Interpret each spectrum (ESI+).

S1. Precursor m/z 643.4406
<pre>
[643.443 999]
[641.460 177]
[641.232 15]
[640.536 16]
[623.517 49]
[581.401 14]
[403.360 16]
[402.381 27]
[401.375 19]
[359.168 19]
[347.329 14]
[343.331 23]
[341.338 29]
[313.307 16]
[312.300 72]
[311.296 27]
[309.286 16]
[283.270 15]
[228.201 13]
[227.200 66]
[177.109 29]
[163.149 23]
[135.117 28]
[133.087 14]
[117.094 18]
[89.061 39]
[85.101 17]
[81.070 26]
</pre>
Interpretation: Fragments with one fitting formula: 135.117 C10H15+, 133.087 C6H13O3+, 85.101 C6H13+, 81.070 C6H9+. Eluted at 7.5 min.

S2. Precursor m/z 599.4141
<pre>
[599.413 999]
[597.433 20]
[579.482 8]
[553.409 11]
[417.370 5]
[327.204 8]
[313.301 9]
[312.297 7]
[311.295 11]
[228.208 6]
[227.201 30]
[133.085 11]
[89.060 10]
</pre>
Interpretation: Precursor loses CH2O2 to 553.409. Fragments with one fitting formula: 89.060 C4H9O2+. Often a marker: 89.060 (polyethylene glycol unit); isomers are possible. Eluted at 7.5 min.

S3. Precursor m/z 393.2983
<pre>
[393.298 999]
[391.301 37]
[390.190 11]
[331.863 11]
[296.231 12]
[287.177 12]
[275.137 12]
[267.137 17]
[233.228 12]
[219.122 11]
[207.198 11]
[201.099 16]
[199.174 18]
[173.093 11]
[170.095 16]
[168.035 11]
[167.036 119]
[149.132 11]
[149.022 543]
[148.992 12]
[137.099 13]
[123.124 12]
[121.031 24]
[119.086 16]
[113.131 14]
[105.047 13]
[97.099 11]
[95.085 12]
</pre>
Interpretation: Ion formula probably C22H42NaO4+. This scan alone may not settle the call. Eluted at 7.6 min.

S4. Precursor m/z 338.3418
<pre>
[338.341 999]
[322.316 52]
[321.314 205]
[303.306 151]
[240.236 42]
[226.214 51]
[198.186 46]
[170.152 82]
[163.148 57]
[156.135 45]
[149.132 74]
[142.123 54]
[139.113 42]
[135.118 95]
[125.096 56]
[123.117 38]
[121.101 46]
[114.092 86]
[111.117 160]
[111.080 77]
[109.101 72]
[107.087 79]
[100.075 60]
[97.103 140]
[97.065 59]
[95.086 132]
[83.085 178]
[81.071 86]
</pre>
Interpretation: A weak lead: FA 22:1 amide, C22H43NO, [M+H]+. Eluted at 7.6 min.
Peaks:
81.071 C6H9+
83.085 C6H11+
95.086 C7H11+
97.065 C6H9O+
100.075 C5H10NO+
109.101 C8H13+
111.080 C7H11O+
111.117 C8H15+
114.092 C6H12NO+
121.101 C9H13+
123.117 C9H15+
125.096 C8H13O+
135.118 C10H15+
139.113 C9H15O+
142.123 C8H16NO+
149.132 C11H17+
163.148 C12H19+
198.186 C12H24NO+
303.306 C22H39+ (loss of H2O + NH3)
338.341 C22H44NO+ precursor

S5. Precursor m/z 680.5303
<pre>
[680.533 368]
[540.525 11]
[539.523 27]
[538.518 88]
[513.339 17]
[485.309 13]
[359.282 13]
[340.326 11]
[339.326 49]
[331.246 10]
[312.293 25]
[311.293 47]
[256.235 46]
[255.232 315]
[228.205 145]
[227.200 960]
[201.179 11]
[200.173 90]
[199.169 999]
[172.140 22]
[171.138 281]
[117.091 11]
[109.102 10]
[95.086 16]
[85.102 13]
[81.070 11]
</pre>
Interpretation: [M+NH4]+ of C36H70O10; a weak lead is CCCCCCCCCCCC(=O)OCCOCCOCCOCCOCCOCCOCCOC(=O)CCCCCCCCC or something close to it. Class: Fatty Acyls. Eluted at 7.7 min.
Ranked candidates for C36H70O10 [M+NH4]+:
CCCCCCCCCCCC(=O)OCCOCCOCCOCCOCCOCCOCCOC(=O)CCCCCCCCC 46%
CCCCCCCCCCCCCC(=O)OCCOCCOCCOCCOCCOCCOCCOC(=O)CCCCCCC (in silico) 6%
none of these 48%
Peaks:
171.138 C10H19O2+
199.169 C12H23O2+
227.200 C14H27O2+
255.232 C16H31O2+
339.326 C22H43O2+
538.518 C34H68NO3+
680.533 C36H74NO10+ precursor

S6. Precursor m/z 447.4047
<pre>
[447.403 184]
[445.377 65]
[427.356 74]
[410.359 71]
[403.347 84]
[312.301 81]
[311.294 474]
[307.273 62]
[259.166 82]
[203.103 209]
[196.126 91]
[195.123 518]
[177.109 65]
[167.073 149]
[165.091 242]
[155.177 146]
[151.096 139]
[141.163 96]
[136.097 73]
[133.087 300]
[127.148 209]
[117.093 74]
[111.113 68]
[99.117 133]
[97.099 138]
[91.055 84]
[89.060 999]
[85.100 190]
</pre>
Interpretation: [M+H]+ of C26H54O5; a weak lead is 2-[2-[2-(2-octadecoxyethoxy)ethoxy]ethoxy]ethanol, CCCCCCCCCCCCCCCCCCOCCOCCOCCOCCO or something close to it. Eluted at 7.7 min.
Ranked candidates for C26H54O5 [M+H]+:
2-[2-[2-(2-octadecoxyethoxy)ethoxy]ethoxy]ethanol, CCCCCCCCCCCCCCCCCCOCCOCCOCCOCCO 64%
none of these 36%
Peaks:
91.055 C7H7+
99.117 C7H15+
127.148 C9H19+
141.163 C10H21+
151.096 C6H15O4+
195.123 C8H19O5+
447.403 C26H55O5+ precursor

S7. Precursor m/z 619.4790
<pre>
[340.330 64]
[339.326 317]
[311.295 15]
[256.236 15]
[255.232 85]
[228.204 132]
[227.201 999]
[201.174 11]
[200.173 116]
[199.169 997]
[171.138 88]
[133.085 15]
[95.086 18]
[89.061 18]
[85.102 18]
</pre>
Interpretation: Likely CCCCCCCCCCCC(=O)OCCOCCOCCOCCOCCOCCOC(=O)CCCCCCCCC or a close isomer (C34H66O9, [M+H]+). Eluted at 7.7 min.
Peaks:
171.138 C10H19O2+
199.169 C12H23O2+
227.201 C14H27O2+
255.232 C16H31O2+
339.326 C22H43O2+

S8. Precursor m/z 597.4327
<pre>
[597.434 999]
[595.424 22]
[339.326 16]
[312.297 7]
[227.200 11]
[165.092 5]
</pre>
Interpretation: Ion formula probably C32H62NaO8+. Another ion of the same compound would help confirm this. Eluted at 7.8 min.

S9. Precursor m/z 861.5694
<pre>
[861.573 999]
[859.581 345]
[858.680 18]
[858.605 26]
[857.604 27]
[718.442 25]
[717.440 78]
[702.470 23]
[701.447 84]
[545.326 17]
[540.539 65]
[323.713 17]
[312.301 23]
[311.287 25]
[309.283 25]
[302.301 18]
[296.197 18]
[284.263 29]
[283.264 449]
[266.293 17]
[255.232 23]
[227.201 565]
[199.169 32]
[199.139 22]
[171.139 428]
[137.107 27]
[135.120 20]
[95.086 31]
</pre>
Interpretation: Fragments with one fitting formula: 171.139 C10H19O2+, 95.086 C7H11+. Eluted at 7.9 min.

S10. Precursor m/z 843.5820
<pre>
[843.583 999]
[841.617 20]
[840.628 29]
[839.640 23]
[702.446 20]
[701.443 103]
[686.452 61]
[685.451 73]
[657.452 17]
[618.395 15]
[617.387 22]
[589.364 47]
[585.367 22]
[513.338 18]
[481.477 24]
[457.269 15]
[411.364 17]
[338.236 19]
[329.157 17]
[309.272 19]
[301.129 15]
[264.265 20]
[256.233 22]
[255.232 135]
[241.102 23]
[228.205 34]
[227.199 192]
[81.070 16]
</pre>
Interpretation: Fragments with one fitting formula: 81.070 C6H9+. Eluted at 8.4 min.

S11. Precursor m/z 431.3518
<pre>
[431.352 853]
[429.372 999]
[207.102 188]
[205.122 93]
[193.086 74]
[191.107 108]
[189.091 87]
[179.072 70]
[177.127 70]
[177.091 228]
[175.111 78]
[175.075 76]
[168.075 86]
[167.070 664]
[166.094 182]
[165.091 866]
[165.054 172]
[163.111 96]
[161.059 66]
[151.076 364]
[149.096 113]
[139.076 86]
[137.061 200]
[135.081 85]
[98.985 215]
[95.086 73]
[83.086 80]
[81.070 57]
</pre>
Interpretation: Fragments with one fitting formula: 151.076 C9H11O2+, 139.076 C8H11O2+, 135.081 C9H11O+, 95.086 C7H11+, 83.086 C6H11+, 81.070 C6H9+. Eluted at 8.5 min.

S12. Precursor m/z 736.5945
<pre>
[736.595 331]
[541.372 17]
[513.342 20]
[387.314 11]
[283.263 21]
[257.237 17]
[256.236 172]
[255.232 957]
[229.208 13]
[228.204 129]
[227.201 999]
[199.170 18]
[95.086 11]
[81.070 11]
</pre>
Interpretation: Candidate ion formulas, none certain: C40H82NO10+ 0.62. If C40H82NO10+: main product ions: 255.232 C16H31O2+, 227.201 C14H27O2+. Eluted at 8.6 min.

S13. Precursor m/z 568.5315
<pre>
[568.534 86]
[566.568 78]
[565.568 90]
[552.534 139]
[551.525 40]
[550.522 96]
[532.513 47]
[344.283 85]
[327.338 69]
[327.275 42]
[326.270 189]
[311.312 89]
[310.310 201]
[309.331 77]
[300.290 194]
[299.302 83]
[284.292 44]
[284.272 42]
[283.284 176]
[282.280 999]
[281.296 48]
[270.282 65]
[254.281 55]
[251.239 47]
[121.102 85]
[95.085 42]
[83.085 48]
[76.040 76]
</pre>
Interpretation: Likely formula C35H69NO4 ([M+H]+, ion C35H70NO4+). Eluted at 9.0 min.
Peaks:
76.040 C2H6NO2+
95.085 C7H11+
121.102 C9H13+
282.280 C18H36NO+
300.290 C18H38NO2+
310.310 C20H40NO+
326.270 C19H36NO3+
550.522 C35H68NO3+ (loss of H2O)
568.534 C35H70NO4+ precursor

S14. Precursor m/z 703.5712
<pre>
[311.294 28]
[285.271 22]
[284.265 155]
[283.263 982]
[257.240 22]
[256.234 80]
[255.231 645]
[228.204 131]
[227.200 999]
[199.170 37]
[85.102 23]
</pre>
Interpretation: Likely CCCCCCCCCCCCCCCC(=O)OCCOCCOCCOCCOCCOCCOC(=O)CCCCCCCCCCC or a close isomer (C40H78O9, [M+H]+). Eluted at 9.2 min.
Peaks:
227.200 C14H27O2+
255.231 C16H31O2+
283.263 C18H35O2+

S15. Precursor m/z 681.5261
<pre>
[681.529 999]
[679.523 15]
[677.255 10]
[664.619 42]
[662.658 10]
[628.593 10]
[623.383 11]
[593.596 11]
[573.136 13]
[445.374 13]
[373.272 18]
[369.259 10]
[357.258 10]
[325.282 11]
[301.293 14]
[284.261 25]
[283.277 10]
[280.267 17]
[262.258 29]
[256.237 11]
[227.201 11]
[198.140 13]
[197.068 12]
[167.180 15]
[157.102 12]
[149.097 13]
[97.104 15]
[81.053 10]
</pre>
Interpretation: Fragments with one fitting formula: 167.180 C12H23+, 157.102 C12H13+, 149.097 C10H13O+. Eluted at 9.2 min.

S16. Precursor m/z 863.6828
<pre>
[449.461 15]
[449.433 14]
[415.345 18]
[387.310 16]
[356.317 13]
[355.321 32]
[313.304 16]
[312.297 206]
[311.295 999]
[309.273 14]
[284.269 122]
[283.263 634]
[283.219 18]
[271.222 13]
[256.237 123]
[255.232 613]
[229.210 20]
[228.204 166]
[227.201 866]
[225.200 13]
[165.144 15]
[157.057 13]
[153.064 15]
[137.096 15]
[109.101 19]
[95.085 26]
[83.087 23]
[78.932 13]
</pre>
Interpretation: Ion formula probably C48H95O12+. Another ion of the same compound would help confirm this. Eluted at 9.4 min.
Peaks:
227.201 C14H27O2+
255.232 C16H31O2+
283.263 C18H35O2+
311.295 C20H39O2+

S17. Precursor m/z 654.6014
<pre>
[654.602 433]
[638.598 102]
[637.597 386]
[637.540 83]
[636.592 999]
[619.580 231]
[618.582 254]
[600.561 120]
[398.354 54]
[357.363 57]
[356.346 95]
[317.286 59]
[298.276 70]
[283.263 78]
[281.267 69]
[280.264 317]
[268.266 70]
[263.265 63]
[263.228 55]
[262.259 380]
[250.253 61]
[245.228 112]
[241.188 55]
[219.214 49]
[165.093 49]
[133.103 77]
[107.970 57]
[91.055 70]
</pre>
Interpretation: A weak lead: Cer 40:1;O4, C40H79NO5, [M+H]+. Eluted at 10.0 min.
Peaks:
91.055 C7H7+
245.228 C18H29+
250.253 C17H32N+
280.264 C18H34NO+
283.263 C18H35O2+
618.582 C40H76NO3+ (loss of 2 H2O)
636.592 C40H78NO4+ (loss of H2O)
654.602 C40H80NO5+ precursor

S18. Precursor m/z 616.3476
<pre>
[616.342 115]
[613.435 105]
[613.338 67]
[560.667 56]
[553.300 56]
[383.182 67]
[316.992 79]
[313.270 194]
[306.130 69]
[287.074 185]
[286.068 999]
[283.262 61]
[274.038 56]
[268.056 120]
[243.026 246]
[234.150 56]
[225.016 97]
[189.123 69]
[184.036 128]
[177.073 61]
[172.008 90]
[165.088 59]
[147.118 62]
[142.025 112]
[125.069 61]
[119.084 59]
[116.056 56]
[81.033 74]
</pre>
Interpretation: Ion formula probably C27H55NO12P+. This scan alone may not settle the call. Eluted at 10.1 min.
Peaks:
81.033 C5H5O+
225.016 C6H10O7P+
234.150 C14H20NO2+
243.026 C6H12O8P+
286.068 C8H17NO8P+
383.182 C16H32O8P+
616.342 C27H55NO12P+ precursor

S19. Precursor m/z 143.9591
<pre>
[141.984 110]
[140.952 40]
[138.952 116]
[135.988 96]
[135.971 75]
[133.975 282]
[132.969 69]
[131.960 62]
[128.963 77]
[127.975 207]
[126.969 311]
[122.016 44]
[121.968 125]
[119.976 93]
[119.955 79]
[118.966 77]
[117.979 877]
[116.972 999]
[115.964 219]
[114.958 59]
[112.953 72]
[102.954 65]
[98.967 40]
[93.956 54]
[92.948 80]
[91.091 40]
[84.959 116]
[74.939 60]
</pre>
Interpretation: Reads as inorganic or metal-containing ion. Eluted at 10.3 min.

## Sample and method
Species: Homo sapiens
Instrument: maXis
Study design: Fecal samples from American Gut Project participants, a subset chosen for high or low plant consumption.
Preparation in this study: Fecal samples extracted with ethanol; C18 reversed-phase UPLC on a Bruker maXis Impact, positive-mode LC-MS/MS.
Material: feces
Extract: ethanol
Method: C18 RP-UPLC, Bruker maXis Impact, positive mode
Study: AGP high/low plant consumption subset
Tags: fecal, human
